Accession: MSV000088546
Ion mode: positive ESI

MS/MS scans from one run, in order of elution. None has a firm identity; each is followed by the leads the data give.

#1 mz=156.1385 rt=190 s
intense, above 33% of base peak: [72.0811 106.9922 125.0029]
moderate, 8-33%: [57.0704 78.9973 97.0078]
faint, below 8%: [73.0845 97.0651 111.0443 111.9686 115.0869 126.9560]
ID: Ion C9H18NO+, likely [M+H]+ of C9H17NO; structure open. Much of the strong signal is not assigned to this ion.

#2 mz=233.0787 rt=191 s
intense, above 33% of base peak: [97.0649 [C6H9O+ (loss of C5H5NaO3)] 233.0786 [precursor]]
moderate, 8-33%: [88.0217 95.0856 [C7H11+ (loss of C4H3NaO4)] 99.0442 [C5H7O2+ (loss of C6H7NaO2)] 186.1861]
faint, below 8%: [65.9800 66.9519 74.0603 75.9416 84.9599 96.9221 109.1014 [C8H13+ (loss of C3HNaO4)] 110.8426 123.0809 [C8H11O+ (loss of C3H3NaO3)] 164.9210]
ID: Best ion formula, uncertain: C11H14NaO4+. Class: Carboxylic acids and derivatives. This scan alone may not settle the call.
Candidates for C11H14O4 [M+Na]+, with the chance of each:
- Dimethyl carbate, COC(=O)C1C2C=CC(C2)C1C(=O)OC 0.32
- not listed 0.68

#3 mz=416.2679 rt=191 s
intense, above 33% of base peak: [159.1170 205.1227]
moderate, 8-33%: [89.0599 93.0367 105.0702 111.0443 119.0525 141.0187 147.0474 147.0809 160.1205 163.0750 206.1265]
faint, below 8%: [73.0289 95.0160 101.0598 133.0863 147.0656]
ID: Fragments with one fitting formula: 159.1170 C12H15+, 147.0656 C6H11O4+, 141.0187 C6H5O4+, 133.0863 C6H13O3+, 111.0443 C6H7O2+, 105.0702 C8H9+, 101.0598 C5H9O2+, 89.0599 C4H9O2+, 73.0289 C3H5O2+.

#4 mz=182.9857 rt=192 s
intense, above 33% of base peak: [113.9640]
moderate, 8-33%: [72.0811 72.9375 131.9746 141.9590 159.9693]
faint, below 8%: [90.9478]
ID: Reads as inorganic or metal-containing ion.

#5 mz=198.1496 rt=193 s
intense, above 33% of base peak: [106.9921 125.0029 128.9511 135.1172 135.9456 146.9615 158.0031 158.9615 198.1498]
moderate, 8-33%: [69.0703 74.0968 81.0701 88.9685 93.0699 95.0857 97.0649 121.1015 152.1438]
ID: Best ion formula, uncertain: C11H20NO2+. This scan alone may not settle the call. Much of the strong signal is not assigned to this ion.

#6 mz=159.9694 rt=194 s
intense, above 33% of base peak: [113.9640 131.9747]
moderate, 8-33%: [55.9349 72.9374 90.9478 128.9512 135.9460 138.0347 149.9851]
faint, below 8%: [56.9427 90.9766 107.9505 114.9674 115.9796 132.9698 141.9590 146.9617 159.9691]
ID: Reads as inorganic or metal-containing ion.

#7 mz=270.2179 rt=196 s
intense, above 33% of base peak: [210.1857 [C13H24NO+ (loss of CH4N2O)]]
moderate, 8-33%: [211.1890 227.2119 [C13H27N2O+ (loss of HNCO)]]
faint, below 8%: [81.0701 95.0857]
ID: Ion C14H28N3O2+, likely [M+H]+ of C14H27N3O2; structure open.

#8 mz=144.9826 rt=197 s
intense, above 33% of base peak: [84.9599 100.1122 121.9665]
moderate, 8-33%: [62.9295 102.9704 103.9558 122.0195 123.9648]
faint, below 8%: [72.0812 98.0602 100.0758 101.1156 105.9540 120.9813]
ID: Reads as inorganic or metal-containing ion.

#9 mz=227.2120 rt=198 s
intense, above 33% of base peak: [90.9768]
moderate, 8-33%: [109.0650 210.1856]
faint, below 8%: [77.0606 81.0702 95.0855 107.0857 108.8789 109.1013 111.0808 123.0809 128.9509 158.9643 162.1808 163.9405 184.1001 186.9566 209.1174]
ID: Best ion formula, uncertain: C13H27N2O+. Much of the strong signal is not assigned to this ion.

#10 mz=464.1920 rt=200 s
intense, above 33% of base peak: [203.0709 [C12H11O3+] 288.1595 [C17H22NO3+ (loss of C6H8O6)]]
moderate, 8-33%: [137.0601 [C8H9O2+] 204.0741 289.1626]
faint, below 8%: [55.0033 90.9474 91.1092 124.9717 [CHO7+] 129.9556 162.1896 214.9842 236.8428 257.7405 357.0789 464.1920 [precursor]]
ID: Ion C23H30NO9+, likely [M+H]+ of C23H29NO9; structure open. This scan alone may not settle the call.
Candidates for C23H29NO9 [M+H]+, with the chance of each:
- COc1cc(C=CC=CC(=O)N2CCCCC2)ccc1OC1OC(C(=O)O)C(O)C(O)C1O (in silico) 0.18
- not listed 0.82

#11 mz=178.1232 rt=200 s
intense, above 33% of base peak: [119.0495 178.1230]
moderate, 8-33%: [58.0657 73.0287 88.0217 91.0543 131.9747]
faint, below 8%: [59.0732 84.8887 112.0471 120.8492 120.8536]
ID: Ion formula C11H16NO+; adduct and structure open.

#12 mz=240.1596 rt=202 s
intense, above 33% of base peak: [159.1171 [C12H15+ (loss of CH7NO3)] 163.0755 [C10H11O2+ from *Cc1ccc(C(C)C(=O)O)cc1] 205.1228 [C13H17O2+ (loss of H2O + NH3)]]
moderate, 8-33%: [206.1261 222.1491 [C13H20NO2+ (loss of H2O)] 240.1594 [precursor]]
faint, below 8%: [107.0494 160.1204 164.0791 177.0915 [C11H13O2+ (loss of C2H9NO)]]
ID: Likely 2-Hydroxyibuprofen, CC(C(=O)O)c1ccc(CC(C)(C)O)cc1 (C13H18O3, [M+NH4]+). Class: Phenylpropanoic acids.
Candidates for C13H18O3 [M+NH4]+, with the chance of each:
- 2-Hydroxyibuprofen, CC(C(=O)O)c1ccc(CC(C)(C)O)cc1 0.82
- not listed 0.18

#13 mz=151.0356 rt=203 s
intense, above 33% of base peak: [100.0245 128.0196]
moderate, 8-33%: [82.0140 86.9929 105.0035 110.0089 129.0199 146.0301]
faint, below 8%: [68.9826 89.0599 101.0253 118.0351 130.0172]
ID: Reads as magnesium adduct ion (MgC5H7N2O2+).

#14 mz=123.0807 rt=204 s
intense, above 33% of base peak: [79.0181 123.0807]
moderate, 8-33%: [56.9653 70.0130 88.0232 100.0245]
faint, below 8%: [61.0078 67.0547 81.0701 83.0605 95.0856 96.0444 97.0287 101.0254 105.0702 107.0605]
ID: Ion C8H11O+, likely [M+H]+ of C8H10O; structure open.

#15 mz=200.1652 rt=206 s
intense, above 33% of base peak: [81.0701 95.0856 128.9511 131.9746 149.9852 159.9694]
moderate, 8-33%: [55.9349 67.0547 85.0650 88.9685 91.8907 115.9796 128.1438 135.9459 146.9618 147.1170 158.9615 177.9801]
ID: Ion C11H22NO2+, likely [M+NH4]+ of C11H18O2; structure open. Much of the strong signal is not assigned to this ion.

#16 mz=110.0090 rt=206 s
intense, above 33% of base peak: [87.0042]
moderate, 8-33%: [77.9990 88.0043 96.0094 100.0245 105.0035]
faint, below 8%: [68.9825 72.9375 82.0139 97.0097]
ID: Reads as magnesium adduct ion (MgC3H4NO2+).

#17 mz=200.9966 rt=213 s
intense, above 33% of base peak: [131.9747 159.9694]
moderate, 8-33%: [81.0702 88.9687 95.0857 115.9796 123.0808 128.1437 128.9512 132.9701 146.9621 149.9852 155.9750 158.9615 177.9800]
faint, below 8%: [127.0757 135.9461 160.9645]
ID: Reads as inorganic or metal-containing ion.

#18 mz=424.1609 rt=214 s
intense, above 33% of base peak: [185.0967 [C13H13O+]]
moderate, 8-33%: [186.1000 225.0916 [C15H13O2+ (loss of C5H13NO7)]]
faint, below 8%: [85.0285 [C4H5O2+] 90.9766 113.0235 141.0187 197.0967 227.1073 [C15H15O2+ (loss of C5H11NO7)] 231.1019 [C14H15O3+ (loss of C6H11NO6)] 307.0973 389.1234 [C20H21O8+ (loss of H2O + NH3)]]
ID: Tentatively Naproxen Glucuronide, COc1ccc2cc(C(C)C(=O)OC3OC(C(=O)O)C(O)C(O)C3O)ccc2c1 or a related isomer (C20H22O9, [M+NH4]+).
Candidates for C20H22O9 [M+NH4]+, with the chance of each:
- Naproxen Glucuronide, COc1ccc2cc(C(C)C(=O)OC3OC(C(=O)O)C(O)C(O)C3O)ccc2c1 0.55
- COc1ccc2cc(C(C)C(=O)OC3C(C(=O)O)OC(O)C(O)C3O)ccc2c1 0.04
- not listed 0.41

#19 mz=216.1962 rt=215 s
intense, above 33% of base peak: [80.9481 163.1484 [C12H19+ (loss of 2 H2O + NH3)]]
moderate, 8-33%: [55.0548 [C4H7+ (loss of C8H19NO2)] 69.0703 [C5H9+ (loss of C7H17NO2)] 81.0701 [C6H9+ (loss of C6H17NO2)] 83.0858 [C6H11+ (loss of C6H15NO2)] 90.9767 95.0856 [C7H11+ (loss of C5H15NO2)] 97.0650 [C6H9O+ (loss of C6H17NO)] 97.1015 [C7H13+ (loss of C5H13NO2)] 164.1519 176.9724 181.1593 [C12H21O+ (loss of H2O + NH3)] 194.9737]
faint, below 8%: [93.0700 [C7H9+ (loss of C5H17NO2)] 107.0857 [C8H11+ (loss of C4H15NO2)] 157.1020 192.9780]
ID: Ion formula C12H26NO2+; adduct and structure open.

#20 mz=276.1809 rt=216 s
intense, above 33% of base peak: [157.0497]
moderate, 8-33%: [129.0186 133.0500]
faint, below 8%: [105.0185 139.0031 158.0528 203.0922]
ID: Best ion formula, uncertain: C13H26NO5+. This scan alone may not settle the call. Much of the strong signal is not assigned to this ion.

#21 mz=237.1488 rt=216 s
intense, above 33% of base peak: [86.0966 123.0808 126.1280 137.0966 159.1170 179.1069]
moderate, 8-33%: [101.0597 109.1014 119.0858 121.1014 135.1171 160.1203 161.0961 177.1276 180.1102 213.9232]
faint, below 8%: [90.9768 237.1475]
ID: Neutral losses: C2H4O2 to 177.1276. Fragments with one fitting formula: 159.1170 C12H15+, 137.0966 C9H13O+, 135.1171 C10H15+, 126.1280 C8H16N+, 123.0808 C8H11O+, 121.1014 C9H13+, 119.0858 C9H11+, 109.1014 C8H13+, 101.0597 C5H9O2+, 86.0966 C5H12N+.

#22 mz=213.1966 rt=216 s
intense, above 33% of base peak: [73.0400 [C2H5N2O+ (loss of C10H20)] 213.1965 [precursor]]
moderate, 8-33%: [61.0401 69.0702 [C5H9+ (loss of C7H16N2O)] 81.0700 [C6H9+ (loss of C6H16N2O)] 83.0857 [C6H11+ (loss of C6H14N2O)] 88.0759 [C4H10NO+ (loss of C8H15N)] 97.0650 [C6H9O+ (loss of C6H16N2)] 97.1013 [C7H13+ (loss of C5H12N2O)] 107.0857 [C8H11+ (loss of C4H14N2O)] 109.1014 [C8H13+ (loss of C4H12N2O)] 121.1015 [C9H13+ (loss of C3H12N2O)] 123.0807 137.0965 149.1331 [C11H17+ (loss of CH8N2O)] 195.1385]
faint, below 8%: [95.0857 [C7H11+ (loss of C5H14N2O)] 111.0805 [C7H11O+ (loss of C5H14N2)]]
ID: Ion C12H25N2O+, likely [M+H]+ of C12H24N2O; structure open.

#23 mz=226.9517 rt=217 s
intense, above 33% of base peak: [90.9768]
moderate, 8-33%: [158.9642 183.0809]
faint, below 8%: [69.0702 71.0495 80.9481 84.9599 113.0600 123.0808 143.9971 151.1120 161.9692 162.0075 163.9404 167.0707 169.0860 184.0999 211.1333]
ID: Reads as salt cluster ion (C3HO4F3Na3+). This scan alone may not settle the call.

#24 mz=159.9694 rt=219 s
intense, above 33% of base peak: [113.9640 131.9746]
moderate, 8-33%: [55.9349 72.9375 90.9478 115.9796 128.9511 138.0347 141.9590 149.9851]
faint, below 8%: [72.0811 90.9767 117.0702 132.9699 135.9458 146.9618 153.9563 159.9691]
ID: Reads as inorganic or metal-containing ion.

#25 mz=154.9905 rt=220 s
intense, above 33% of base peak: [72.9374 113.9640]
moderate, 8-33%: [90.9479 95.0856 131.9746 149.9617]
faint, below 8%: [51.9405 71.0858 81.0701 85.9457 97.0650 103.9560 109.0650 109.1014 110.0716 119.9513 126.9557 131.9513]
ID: Reads as inorganic or metal-containing ion.
